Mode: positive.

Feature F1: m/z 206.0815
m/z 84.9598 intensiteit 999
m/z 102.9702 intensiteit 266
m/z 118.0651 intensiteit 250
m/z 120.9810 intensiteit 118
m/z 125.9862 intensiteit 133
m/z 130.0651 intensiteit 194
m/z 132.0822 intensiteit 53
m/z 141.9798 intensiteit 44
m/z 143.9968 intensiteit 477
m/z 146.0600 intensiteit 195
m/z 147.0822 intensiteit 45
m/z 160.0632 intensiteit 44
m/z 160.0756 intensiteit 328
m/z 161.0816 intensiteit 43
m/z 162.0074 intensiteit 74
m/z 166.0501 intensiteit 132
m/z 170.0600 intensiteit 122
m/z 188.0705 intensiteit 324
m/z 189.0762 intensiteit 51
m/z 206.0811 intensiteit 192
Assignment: Ion formula probably C11H12NO3+. Much of the strong signal is not assigned to this ion. Retention time: 190 s.

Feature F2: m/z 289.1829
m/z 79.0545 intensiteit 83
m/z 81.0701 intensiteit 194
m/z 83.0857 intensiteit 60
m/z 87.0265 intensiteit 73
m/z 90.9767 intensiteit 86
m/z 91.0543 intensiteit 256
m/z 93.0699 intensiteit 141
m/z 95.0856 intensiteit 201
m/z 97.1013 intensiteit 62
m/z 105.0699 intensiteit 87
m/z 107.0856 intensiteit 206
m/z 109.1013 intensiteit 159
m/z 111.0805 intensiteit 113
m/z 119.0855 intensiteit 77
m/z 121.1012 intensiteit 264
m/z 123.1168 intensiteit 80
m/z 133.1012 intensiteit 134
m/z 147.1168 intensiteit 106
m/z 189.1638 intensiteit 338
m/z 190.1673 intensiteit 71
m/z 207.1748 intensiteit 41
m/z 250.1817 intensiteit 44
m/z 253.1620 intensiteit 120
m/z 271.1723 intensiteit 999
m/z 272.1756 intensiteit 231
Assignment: Ion formula probably C15H29O3S+. Retention time: 277 s.
Structure candidates for C15H28O3S [M+H]+, most likely first: 0.20 CCCCCCCCC1(O)CC2CCC(C1)S2(=O)=O; 0.05 CCCCCCCC1(O)CC2CCCC(C1)S2(=O)=O; 0.04 COCC(C)CC(O)C1CCOC2(CCSCC2)C1; 0.71 none of these
Annotated peaks: 271.1723 C15H27O2S+; 253.1620 C15H25OS+; 207.1748 C14H23O+; 189.1638 C14H21+; 147.1168 C11H15+; 133.1012 C10H13+; 119.0855 C9H11+; 111.0805 C7H11O+; 109.1013 C8H13+; 107.0856 C8H11+; 105.0699 C8H9+; 97.1013 C7H13+; 95.0856 C7H11+; 93.0699 C7H9+; 91.0543 C7H7+; 87.0265 C4H7S+; 83.0857 C6H11+; 81.0701 C6H9+; 79.0545 C6H7+

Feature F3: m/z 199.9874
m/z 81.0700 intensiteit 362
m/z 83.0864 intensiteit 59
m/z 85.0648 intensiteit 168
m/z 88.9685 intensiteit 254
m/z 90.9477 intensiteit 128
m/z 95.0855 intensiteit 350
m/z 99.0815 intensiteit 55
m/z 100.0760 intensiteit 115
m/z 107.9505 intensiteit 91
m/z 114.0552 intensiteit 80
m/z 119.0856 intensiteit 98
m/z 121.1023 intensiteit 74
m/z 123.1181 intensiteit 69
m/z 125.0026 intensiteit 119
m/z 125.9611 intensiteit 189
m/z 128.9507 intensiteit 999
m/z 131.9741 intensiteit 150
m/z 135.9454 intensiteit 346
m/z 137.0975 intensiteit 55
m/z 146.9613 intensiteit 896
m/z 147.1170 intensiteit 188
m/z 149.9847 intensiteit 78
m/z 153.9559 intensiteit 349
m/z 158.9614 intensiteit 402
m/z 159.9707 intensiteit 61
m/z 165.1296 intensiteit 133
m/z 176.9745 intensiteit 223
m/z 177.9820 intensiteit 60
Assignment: Likely inorganic or metal-containing ion. Retention time: 231 s.

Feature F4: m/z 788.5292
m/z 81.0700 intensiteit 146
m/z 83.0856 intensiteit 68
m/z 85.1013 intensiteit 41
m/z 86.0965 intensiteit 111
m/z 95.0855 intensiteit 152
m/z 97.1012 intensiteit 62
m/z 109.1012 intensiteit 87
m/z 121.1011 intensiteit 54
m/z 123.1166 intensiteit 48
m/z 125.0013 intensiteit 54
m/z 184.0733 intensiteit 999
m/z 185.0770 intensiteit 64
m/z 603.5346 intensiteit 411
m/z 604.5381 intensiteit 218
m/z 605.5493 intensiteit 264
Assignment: Low-mass fragments fit 109.1012 C8H13+, 97.1012 C7H13+, 95.0855 C7H11+, 86.0965 C5H12N+, 83.0856 C6H11+, 81.0700 C6H9+. No formula scored well. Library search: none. Retention time: 288 s.

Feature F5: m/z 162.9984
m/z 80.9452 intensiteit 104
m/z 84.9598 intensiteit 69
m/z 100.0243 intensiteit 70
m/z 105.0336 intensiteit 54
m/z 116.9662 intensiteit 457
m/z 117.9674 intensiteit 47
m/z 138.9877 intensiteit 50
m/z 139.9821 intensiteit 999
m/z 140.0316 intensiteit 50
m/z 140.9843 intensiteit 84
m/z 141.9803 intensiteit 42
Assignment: Likely inorganic or metal-containing ion. Retention time: 225 s.

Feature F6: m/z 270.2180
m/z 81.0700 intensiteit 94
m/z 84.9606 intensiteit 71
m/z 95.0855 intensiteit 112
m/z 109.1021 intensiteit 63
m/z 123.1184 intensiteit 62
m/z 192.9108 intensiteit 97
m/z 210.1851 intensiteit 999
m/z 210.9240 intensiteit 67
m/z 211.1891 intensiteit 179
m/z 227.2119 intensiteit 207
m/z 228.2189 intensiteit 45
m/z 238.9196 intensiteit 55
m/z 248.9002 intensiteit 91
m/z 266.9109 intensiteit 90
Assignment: C14H28N3O2+; most likely C14H27N3O2 as [M+H]+. No structure assigned. Retention time: 221 s.
Annotated peaks: 227.2119 C13H27N2O+; 210.1851 C13H24NO+; 109.1021 C8H13+; 95.0855 C7H11+; 81.0700 C6H9+

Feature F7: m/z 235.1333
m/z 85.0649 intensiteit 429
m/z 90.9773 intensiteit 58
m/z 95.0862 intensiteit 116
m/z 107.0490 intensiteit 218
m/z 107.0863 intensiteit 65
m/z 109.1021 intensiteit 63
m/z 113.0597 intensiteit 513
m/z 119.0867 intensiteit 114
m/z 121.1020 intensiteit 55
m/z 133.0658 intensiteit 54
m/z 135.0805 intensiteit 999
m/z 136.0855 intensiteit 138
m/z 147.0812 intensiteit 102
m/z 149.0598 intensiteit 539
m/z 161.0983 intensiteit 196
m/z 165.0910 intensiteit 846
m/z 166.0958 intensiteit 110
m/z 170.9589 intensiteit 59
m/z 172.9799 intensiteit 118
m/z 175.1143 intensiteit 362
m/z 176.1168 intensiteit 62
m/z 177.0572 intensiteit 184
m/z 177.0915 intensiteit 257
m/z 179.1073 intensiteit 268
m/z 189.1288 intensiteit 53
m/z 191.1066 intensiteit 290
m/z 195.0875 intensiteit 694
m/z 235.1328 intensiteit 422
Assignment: C14H19O3+; most likely C14H18O3 as [M+H]+. No structure assigned. Retention time: 296 s.
Annotated peaks: 235.1328 precursor; 191.1066 C12H15O2+; 179.1073 C11H15O2+; 177.0915 C11H13O2+; 165.0910 C10H13O2+; 149.0598 C9H9O2+; 147.0812 C10H11O+; 135.0805 C9H11O+; 133.0658 C9H9O+; 113.0597 C6H9O2+; 109.1021 C8H13+; 107.0863 C8H11+; 107.0490 C7H7O+; 95.0862 C7H11+; 85.0649 C5H9O+

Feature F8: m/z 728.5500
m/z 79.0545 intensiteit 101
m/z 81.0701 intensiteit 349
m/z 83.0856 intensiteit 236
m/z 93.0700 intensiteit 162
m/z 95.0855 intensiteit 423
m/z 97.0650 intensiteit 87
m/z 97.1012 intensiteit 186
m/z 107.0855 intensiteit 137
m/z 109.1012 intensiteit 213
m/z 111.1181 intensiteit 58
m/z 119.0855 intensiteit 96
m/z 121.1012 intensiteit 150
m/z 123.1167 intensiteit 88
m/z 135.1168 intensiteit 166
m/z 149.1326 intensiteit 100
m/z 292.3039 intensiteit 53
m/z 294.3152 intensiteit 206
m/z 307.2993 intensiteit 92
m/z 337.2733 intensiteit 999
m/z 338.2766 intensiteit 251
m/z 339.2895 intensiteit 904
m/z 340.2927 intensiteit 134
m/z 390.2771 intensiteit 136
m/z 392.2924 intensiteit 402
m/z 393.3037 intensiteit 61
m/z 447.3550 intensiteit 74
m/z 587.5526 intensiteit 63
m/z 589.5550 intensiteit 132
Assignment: Low-mass fragments fit 149.1326 C11H17+, 135.1168 C10H15+, 119.0855 C9H11+, 109.1012 C8H13+, 107.0855 C8H11+, 97.1012 C7H13+, 95.0855 C7H11+, 93.0700 C7H9+, 83.0856 C6H11+, 81.0701 C6H9+, 79.0545 C6H7+. No formula scored well. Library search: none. Retention time: 322 s.

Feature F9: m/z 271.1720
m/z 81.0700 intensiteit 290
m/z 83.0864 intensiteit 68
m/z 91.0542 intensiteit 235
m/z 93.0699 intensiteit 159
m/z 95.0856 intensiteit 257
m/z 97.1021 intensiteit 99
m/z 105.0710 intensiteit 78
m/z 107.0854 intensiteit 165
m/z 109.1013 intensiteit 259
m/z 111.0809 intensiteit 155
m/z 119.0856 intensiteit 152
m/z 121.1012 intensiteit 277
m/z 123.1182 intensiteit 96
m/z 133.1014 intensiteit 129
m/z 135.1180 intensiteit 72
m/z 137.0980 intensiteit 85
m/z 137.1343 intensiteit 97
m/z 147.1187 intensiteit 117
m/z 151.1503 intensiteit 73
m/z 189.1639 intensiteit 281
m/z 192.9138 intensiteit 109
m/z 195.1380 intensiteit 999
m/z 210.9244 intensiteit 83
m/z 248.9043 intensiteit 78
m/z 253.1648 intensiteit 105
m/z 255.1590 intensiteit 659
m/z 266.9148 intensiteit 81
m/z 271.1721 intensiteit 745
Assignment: Ion formula probably C15H27O2S+. This ion alone may not settle the call. Retention time: 277 s.
Annotated peaks: 271.1721 precursor; 195.1380 C12H19O2+; 189.1639 C14H21+; 135.1180 C10H15+; 133.1014 C10H13+; 119.0856 C9H11+; 111.0809 C7H11O+; 109.1013 C8H13+; 107.0854 C8H11+; 97.1021 C7H13+; 95.0856 C7H11+; 93.0699 C7H9+; 91.0542 C7H7+; 83.0864 C6H11+; 81.0700 C6H9+

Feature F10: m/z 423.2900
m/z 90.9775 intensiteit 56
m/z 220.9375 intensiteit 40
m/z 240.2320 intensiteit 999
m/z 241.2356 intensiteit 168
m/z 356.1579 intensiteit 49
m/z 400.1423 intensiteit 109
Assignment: [M+H]+ of C20H42N2O5S; probably CCCCCCCCCCCC(=O)NCCC[N+](C)(C)CC(O)CS(=O)(=O)[O-] or a near isomer. Retention time: 281 s.
Structure candidates for C20H42N2O5S [M+H]+, most likely first: 0.73 CCCCCCCCCCCC(=O)NCCC[N+](C)(C)CC(O)CS(=O)(=O)[O-]; 0.27 none of these
Annotated peaks: 240.2320 C15H30NO+

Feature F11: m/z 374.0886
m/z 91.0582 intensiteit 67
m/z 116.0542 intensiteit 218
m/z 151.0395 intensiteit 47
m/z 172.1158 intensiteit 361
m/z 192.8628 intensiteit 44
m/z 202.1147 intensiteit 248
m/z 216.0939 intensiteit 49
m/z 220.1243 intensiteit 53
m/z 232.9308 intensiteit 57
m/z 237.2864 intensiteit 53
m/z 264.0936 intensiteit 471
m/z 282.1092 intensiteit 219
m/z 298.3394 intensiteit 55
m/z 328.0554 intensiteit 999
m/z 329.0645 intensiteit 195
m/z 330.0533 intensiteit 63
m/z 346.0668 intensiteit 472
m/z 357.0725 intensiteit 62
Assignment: Ranked ion formulas (unconfirmed): C19H15ClF2N3O+ (score 0.22, explains 59%). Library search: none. Retention time: 236 s.

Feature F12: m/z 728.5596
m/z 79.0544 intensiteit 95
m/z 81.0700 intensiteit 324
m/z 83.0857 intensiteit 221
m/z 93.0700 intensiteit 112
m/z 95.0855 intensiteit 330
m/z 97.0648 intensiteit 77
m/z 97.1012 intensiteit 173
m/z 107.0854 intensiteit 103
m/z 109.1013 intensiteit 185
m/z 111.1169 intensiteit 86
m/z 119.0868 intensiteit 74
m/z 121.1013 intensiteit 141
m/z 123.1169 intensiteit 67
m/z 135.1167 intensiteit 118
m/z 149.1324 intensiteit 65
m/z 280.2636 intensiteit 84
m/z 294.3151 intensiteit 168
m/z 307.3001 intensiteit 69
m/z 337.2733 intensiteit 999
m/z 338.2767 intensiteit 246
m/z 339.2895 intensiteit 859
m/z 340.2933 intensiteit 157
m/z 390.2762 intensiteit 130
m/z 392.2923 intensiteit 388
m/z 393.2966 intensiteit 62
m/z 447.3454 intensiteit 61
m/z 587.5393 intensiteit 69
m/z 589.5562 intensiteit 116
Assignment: C41H79NO7P+; most likely C41H78NO7P as [M+H]+. No structure assigned. Class: Glycerophospholipids. Retention time: 307 s.
Annotated peaks: 589.5562 C39H73O3+; 587.5393 C39H71O3+; 447.3454 C28H47O4+; 390.2762 C20H41NO4P+; 339.2895 C21H39O3+; 337.2733 C21H37O3+; 307.3001 C21H39O+; 294.3151 C20H40N+; 280.2636 C18H34NO+; 149.1324 C11H17+; 135.1167 C10H15+; 111.1169 C8H15+; 109.1013 C8H13+; 107.0854 C8H11+; 97.1012 C7H13+; 97.0648 C6H9O+; 95.0855 C7H11+; 93.0700 C7H9+; 83.0857 C6H11+; 81.0700 C6H9+; 79.0544 C6H7+

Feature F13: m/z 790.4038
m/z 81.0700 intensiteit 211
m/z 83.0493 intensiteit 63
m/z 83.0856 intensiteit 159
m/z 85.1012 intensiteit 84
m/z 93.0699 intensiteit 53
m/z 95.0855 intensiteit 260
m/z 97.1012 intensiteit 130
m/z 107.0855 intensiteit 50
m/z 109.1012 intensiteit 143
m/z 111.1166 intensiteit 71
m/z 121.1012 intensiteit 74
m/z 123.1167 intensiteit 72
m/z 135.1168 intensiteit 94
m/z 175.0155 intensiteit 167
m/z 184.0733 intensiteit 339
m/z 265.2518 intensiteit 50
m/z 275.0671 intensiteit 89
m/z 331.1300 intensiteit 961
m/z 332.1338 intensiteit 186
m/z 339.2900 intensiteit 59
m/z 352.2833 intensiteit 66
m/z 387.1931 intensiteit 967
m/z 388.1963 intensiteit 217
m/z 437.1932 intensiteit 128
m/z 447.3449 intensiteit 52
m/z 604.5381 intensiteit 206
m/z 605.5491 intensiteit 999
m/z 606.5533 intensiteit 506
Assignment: Low-mass fragments fit 135.1168 C10H15+, 111.1166 C8H15+, 109.1012 C8H13+, 107.0855 C8H11+, 97.1012 C7H13+, 95.0855 C7H11+, 93.0699 C7H9+, 85.1012 C6H13+, 83.0856 C6H11+, 81.0700 C6H9+. No formula scored well. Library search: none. Retention time: 312 s.

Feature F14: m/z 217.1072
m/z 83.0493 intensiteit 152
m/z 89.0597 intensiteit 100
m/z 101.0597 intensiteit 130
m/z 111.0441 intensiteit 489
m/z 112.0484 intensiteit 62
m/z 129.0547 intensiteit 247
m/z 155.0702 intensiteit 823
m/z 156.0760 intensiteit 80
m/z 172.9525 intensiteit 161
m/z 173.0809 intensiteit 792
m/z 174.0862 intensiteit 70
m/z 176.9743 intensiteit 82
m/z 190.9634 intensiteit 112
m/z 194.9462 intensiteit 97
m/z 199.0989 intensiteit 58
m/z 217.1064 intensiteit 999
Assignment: [M+H]+ of C10H16O5; best candidate, uncertain: Lactone G (AA-DEG), O=C1CCCCC(=O)OCCOCCO1. Retention time: 173 s.
Structure candidates for C10H16O5 [M+H]+, most likely first: 0.61 Lactone G (AA-DEG), O=C1CCCCC(=O)OCCOCCO1; 0.39 none of these
Annotated peaks: 217.1064 precursor; 173.0809 C8H13O4+; 155.0702 C8H11O3+; 129.0547 C6H9O3+; 111.0441 C6H7O2+; 101.0597 C5H9O2+; 89.0597 C4H9O2+; 83.0493 C5H7O+

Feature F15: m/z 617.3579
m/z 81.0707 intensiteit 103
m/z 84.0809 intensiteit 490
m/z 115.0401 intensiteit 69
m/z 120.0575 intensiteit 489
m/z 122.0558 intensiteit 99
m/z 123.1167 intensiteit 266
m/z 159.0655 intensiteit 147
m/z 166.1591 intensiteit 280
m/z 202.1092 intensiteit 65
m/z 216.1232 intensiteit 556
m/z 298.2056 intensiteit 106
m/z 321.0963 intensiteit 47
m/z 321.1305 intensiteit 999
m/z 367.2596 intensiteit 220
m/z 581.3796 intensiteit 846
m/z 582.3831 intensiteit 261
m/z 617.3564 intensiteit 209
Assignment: Mass differences fit HCl to 581.3796. Low-mass fragments fit 166.1591 C11H20N+, 84.0809 C5H10N+, 81.0707 C6H9+. No formula scored well. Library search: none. Retention time: 195 s.

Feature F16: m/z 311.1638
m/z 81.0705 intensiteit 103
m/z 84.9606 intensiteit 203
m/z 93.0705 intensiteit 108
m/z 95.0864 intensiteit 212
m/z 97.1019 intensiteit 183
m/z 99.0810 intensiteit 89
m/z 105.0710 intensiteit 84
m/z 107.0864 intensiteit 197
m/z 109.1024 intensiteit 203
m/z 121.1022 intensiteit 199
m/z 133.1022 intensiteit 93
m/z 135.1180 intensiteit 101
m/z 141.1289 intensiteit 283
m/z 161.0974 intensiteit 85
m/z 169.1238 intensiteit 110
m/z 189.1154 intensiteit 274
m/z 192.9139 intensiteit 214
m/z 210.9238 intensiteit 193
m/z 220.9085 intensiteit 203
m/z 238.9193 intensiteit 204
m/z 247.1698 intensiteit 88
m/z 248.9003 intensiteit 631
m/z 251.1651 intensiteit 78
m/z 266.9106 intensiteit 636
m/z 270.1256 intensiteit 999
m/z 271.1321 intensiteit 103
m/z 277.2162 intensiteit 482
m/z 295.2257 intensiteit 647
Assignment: Low-mass fragments fit 135.1180 C10H15+, 133.1022 C10H13+, 107.0864 C8H11+, 105.0710 C8H9+, 99.0810 C6H11O+, 97.1019 C7H13+, 95.0864 C7H11+, 93.0705 C7H9+, 81.0705 C6H9+. No formula scored well. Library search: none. Retention time: 277 s.

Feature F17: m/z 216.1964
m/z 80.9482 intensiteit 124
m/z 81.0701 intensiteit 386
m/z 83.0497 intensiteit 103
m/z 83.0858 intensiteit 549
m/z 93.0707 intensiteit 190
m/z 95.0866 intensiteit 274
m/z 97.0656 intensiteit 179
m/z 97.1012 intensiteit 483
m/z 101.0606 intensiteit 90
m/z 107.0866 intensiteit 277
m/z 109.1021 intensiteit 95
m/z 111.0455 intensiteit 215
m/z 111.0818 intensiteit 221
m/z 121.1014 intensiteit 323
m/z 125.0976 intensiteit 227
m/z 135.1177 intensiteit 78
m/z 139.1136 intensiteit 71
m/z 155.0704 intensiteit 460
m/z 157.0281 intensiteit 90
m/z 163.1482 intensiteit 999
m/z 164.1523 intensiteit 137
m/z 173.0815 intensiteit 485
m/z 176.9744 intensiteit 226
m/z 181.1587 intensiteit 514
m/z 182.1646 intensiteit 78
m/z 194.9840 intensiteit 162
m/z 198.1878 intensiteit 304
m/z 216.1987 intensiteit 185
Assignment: C12H26NO2+; most likely C12H22O2 as [M+NH4]+. No structure assigned. Retention time: 239 s.
Structure candidates for C12H22O2 [M+NH4]+, most likely first: 0.06 gamma-Dodecalactone, CCCCCCCCC1CCC(=O)O1; 0.05 5-heptyl-3-methyloxolan-2-one, CCCCCCCC1CC(C)C(=O)O1; 0.03 10-Methylundecan-4-olide, CC(C)CCCCCC1CCC(=O)O1; 0.86 none of these
Annotated peaks: 181.1587 C12H21O+; 163.1482 C12H19+; 135.1177 C10H15+; 109.1021 C8H13+; 107.0866 C8H11+; 101.0606 C5H9O2+; 97.1012 C7H13+; 97.0656 C6H9O+; 95.0866 C7H11+; 93.0707 C7H9+; 83.0858 C6H11+; 83.0497 C5H7O+; 81.0701 C6H9+

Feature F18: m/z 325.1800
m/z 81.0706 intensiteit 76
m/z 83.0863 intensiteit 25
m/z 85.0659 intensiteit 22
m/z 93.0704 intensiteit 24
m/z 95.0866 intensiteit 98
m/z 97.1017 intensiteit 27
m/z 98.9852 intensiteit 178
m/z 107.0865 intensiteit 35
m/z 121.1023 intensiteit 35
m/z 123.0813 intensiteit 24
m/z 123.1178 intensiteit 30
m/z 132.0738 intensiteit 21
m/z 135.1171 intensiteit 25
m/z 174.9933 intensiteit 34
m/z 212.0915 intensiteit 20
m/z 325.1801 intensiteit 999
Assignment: Low-mass fragments fit 135.1171 C10H15+, 123.0813 C8H11O+, 107.0865 C8H11+, 97.1017 C7H13+, 95.0866 C7H11+, 93.0704 C7H9+, 85.0659 C5H9O+, 83.0863 C6H11+, 81.0706 C6H9+. No formula scored well. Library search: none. Retention time: 295 s.

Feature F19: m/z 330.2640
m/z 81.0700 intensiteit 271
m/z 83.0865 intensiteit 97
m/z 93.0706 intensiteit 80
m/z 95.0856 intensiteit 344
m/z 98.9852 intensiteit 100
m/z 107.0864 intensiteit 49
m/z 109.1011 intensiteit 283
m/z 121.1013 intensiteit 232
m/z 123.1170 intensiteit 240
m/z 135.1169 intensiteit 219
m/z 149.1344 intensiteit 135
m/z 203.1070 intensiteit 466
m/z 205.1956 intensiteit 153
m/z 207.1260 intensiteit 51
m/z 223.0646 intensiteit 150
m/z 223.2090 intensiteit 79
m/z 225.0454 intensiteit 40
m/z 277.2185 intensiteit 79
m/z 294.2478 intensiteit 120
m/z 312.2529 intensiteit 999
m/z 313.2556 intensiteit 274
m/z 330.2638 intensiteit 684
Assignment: Composition C18H36NO4+; not identified further. Retention time: 269 s.
Annotated peaks: 330.2638 precursor; 312.2529 C18H34NO3+; 205.1956 C15H25+; 135.1169 C10H15+; 109.1011 C8H13+; 107.0864 C8H11+; 95.0856 C7H11+; 93.0706 C7H9+; 83.0865 C6H11+; 81.0700 C6H9+

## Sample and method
Organisms in the study include: Homo sapiens, Propionibacterium acnes
MS platform: Q Exactive
Preparation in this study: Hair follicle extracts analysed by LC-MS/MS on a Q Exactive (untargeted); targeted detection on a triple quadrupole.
Study: hair follicles propimycin detection
Keywords: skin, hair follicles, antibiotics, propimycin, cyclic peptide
